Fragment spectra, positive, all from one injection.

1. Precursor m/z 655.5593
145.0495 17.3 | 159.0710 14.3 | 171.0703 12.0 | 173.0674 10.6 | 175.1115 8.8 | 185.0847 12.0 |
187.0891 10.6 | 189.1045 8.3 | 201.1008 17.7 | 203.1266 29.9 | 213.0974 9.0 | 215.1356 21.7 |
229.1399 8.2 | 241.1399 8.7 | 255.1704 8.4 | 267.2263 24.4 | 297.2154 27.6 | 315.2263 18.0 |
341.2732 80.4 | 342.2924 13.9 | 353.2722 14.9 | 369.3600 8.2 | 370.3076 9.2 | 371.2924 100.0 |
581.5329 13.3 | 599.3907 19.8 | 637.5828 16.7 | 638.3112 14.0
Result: Ion formula C43H75O4+; adduct and structure open. This scan alone may not settle the call. Retention 27.7 min.

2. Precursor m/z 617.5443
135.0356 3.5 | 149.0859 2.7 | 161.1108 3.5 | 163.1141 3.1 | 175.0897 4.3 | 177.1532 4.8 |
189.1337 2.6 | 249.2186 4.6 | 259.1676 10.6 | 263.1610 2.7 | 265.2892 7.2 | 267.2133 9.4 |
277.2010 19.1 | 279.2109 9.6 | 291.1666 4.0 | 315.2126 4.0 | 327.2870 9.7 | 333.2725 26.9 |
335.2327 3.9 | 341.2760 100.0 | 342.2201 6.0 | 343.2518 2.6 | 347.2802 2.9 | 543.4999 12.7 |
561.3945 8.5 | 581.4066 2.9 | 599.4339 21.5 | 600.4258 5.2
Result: Ion formula C40H73O4+; adduct and structure open. This scan alone may not settle the call. Much of the strong signal is not assigned to this ion. Retention 27.7 min.

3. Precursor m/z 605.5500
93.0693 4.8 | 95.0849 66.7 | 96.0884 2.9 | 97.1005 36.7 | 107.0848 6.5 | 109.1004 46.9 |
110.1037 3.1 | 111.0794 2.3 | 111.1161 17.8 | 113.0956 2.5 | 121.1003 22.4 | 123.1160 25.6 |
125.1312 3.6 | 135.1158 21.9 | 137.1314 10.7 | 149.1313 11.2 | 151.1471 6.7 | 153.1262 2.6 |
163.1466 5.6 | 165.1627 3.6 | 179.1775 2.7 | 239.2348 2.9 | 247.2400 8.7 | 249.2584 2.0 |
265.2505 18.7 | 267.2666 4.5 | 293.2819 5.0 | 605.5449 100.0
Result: Fragments with one fitting formula: 165.1627 C12H21+, 163.1466 C12H19+, 151.1471 C11H19+, 149.1313 C11H17+, 137.1314 C10H17+, 135.1158 C10H15+, 125.1312 C9H17+, 123.1160 C9H15+, 121.1003 C9H13+, 111.1161 C8H15+, 109.1004 C8H13+, 107.0848 C8H11+, 97.1005 C7H13+, 95.0849 C7H11+, 93.0693 C7H9+. Retention 27.7 min.

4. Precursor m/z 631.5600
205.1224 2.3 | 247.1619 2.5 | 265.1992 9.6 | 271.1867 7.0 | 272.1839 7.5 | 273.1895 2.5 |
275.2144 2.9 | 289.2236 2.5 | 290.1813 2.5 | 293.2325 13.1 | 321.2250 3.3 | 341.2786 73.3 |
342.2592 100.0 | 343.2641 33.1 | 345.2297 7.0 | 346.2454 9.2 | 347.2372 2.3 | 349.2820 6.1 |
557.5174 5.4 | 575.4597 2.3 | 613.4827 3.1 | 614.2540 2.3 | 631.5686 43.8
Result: Ion formula C41H75O4+; adduct and structure open. This scan alone may not settle the call. Much of the strong signal is not assigned to this ion. Retention 27.9 min.

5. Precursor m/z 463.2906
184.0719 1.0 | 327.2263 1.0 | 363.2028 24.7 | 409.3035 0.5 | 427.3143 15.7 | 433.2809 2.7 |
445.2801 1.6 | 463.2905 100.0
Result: Losses from the precursor: CH2O to 433.2809, HCl to 427.3143. Retention 28.0 min.

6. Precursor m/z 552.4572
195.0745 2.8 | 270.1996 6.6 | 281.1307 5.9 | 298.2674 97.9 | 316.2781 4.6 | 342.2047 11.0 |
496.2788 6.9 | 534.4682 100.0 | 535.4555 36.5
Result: Best ion formula, uncertain: C33H62NO5+. This scan alone may not settle the call. Retention 28.0 min.

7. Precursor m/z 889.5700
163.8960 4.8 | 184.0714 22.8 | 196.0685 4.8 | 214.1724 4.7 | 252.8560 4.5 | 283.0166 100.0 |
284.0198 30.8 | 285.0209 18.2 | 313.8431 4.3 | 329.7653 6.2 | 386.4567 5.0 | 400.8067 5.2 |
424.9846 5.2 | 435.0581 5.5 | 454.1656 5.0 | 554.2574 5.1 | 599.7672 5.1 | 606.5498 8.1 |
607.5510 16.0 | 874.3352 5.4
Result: Best ion formula, uncertain: C47H86O13P+. This scan alone may not settle the call. Retention 28.1 min.

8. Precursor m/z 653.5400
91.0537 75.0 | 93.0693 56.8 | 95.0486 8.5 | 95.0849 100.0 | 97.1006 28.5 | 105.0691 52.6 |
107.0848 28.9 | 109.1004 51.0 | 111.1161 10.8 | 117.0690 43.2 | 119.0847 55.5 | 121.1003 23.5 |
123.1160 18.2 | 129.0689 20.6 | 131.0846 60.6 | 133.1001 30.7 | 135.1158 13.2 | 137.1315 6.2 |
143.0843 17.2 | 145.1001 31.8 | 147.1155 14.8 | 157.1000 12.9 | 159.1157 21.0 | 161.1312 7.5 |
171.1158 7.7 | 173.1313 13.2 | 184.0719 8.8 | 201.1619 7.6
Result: Tentative formulas, best first: C38H73N2O6+ (100% of fragment height). Fragments with one fitting formula: 173.1313 C13H17+, 171.1158 C13H15+, 161.1312 C12H17+, 159.1157 C12H15+, 157.1000 C12H13+, 147.1155 C11H15+, 145.1001 C11H13+, 143.0843 C11H11+, 137.1315 C10H17+, 135.1158 C10H15+, 133.1001 C10H13+, 131.0846 C10H11+, 129.0689 C10H9+, 123.1160 C9H15+, 121.1003 C9H13+, 119.0847 C9H11+, 117.0690 C9H9+, 111.1161 C8H15+, 109.1004 C8H13+, 107.0848 C8H11+, 105.0691 C8H9+, 97.1006 C7H13+, 95.0849 C7H11+, 95.0486 C6H7O+, 93.0693 C7H9+, 91.0537 C7H7+. Commonly read as 91.0537 (benzyl or tropylium), though other structures fit. Retention 28.2 min.

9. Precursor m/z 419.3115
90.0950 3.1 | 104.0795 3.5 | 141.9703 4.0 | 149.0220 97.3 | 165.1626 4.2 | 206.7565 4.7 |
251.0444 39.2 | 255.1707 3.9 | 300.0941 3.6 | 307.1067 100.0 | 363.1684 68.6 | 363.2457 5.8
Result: Likely formula C26H42O4 ([M+H]+, ion C26H43O4+). Much of the strong signal is not assigned to this ion. Retention 28.3 min.

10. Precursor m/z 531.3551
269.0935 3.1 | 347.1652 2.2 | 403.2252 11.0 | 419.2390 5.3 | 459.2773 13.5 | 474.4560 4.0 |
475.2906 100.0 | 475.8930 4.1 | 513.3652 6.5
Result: Best ion formula, uncertain: C32H52O4P+. This scan alone may not settle the call. Much of the strong signal is not assigned to this ion. Retention 28.6 min.

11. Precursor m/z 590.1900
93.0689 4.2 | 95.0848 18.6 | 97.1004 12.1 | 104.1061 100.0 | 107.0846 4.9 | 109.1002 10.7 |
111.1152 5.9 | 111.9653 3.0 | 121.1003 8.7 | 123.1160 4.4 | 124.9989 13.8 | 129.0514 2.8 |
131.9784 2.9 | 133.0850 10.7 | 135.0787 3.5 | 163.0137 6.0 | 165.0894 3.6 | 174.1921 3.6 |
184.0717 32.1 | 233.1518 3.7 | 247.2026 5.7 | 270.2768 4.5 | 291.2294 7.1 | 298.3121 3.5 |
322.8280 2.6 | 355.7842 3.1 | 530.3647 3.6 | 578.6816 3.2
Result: Fragments with one fitting formula: 133.0850 C6H13O3+, 121.1003 C9H13+, 109.1002 C8H13+, 104.1061 C5H14NO+, 97.1004 C7H13+, 95.0848 C7H11+. Commonly read as 104.1061 (choline), though other structures fit. Retention 28.7 min.

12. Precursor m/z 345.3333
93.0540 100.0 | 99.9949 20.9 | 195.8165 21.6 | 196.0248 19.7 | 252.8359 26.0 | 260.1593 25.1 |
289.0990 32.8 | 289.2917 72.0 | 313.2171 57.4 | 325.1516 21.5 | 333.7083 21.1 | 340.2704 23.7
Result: Best ion formula, uncertain: C21H45O3+. Retention 28.7 min.

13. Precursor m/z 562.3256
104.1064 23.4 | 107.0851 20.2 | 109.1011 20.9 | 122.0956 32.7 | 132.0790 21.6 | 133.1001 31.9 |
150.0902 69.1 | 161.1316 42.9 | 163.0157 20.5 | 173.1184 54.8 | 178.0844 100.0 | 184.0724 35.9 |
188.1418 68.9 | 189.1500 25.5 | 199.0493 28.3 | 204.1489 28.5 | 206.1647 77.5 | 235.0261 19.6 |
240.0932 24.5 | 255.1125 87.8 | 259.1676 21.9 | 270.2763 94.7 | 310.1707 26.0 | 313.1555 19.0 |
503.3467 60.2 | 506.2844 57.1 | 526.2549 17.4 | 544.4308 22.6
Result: Fragments with one fitting formula: 161.1316 C12H17+, 150.0902 C9H12NO+, 133.1001 C10H13+, 122.0956 C8H12N+, 107.0851 C8H11+, 104.1064 C5H14NO+. Commonly read as 104.1064 (choline), though other structures fit. Retention 28.8 min.

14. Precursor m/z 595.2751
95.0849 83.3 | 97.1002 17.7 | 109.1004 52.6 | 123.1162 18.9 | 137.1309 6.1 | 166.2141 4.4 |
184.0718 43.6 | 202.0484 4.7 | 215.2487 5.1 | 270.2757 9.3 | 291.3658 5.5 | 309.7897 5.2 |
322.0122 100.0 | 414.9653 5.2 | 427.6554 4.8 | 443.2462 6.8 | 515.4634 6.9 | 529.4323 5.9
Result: Tentative formulas, best first: C36H39N2O6+ (69% of fragment height). Fragments with one fitting formula: 137.1309 C10H17+, 123.1162 C9H15+, 109.1004 C8H13+, 97.1002 C7H13+, 95.0849 C7H11+. Retention 28.9 min.

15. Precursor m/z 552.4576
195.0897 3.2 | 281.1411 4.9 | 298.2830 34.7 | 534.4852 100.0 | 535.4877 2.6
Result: Best ion formula, uncertain: C33H62NO5+. This scan alone may not settle the call. Retention 29.1 min.

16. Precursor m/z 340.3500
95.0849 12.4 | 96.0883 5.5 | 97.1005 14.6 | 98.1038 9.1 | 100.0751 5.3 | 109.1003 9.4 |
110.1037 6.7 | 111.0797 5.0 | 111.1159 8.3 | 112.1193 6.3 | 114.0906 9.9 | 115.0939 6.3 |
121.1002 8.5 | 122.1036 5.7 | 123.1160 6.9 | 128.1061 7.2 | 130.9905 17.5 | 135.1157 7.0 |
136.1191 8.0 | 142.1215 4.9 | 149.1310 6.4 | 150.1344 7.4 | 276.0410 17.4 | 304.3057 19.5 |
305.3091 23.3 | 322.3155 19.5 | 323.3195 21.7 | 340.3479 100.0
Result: Fragments with one fitting formula: 135.1157 C10H15+, 128.1061 C7H14NO+, 123.1160 C9H15+, 121.1002 C9H13+, 114.0906 C6H12NO+, 111.1159 C8H15+, 111.0797 C7H11O+, 109.1003 C8H13+, 100.0751 C5H10NO+, 97.1005 C7H13+, 95.0849 C7H11+. Retention 29.1 min.

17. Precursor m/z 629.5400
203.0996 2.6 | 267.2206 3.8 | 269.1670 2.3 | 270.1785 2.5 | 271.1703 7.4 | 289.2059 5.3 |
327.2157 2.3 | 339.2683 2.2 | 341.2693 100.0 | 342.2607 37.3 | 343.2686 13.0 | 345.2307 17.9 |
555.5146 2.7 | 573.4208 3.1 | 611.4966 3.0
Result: Tentative formulas, best first: C36H73N2O6+ (59% of fragment height). Retention 29.2 min.

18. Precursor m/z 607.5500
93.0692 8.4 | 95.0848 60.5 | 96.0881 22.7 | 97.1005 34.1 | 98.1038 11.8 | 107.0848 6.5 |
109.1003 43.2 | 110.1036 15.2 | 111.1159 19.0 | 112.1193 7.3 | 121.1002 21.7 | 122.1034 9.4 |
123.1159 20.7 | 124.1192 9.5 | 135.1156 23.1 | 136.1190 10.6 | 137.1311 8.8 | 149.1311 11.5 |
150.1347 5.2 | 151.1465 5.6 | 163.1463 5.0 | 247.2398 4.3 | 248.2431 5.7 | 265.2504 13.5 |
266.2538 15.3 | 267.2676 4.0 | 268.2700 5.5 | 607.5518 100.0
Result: Fragments with one fitting formula: 163.1463 C12H19+, 151.1465 C11H19+, 149.1311 C11H17+, 137.1311 C10H17+, 135.1156 C10H15+, 123.1159 C9H15+, 121.1002 C9H13+, 111.1159 C8H15+, 109.1003 C8H13+, 107.0848 C8H11+, 97.1005 C7H13+, 95.0848 C7H11+, 93.0692 C7H9+. Retention 29.3 min.

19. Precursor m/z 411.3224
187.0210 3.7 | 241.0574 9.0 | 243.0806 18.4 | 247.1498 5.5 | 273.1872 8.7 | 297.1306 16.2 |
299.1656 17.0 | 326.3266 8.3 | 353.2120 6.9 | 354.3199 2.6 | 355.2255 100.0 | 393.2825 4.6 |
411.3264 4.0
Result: Ion formula C28H43O2+; adduct and structure open. This scan alone may not settle the call. Much of the strong signal is not assigned to this ion. Retention 29.8 min.

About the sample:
Species: Homo sapiens
Instrument: LTQ Orbitrap Velos
Study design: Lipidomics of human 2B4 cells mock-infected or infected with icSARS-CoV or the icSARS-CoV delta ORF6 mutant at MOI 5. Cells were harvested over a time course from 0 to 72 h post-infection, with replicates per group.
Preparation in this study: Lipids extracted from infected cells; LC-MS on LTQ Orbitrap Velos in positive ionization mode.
Sample metadata: strain: 2B4; material: cells; method: lipidomics, positive ionization, LTQ Orbitrap Velos; treatment: icSARS-CoV infection; dose: MOI 5; time: 60 h post-infection
Project: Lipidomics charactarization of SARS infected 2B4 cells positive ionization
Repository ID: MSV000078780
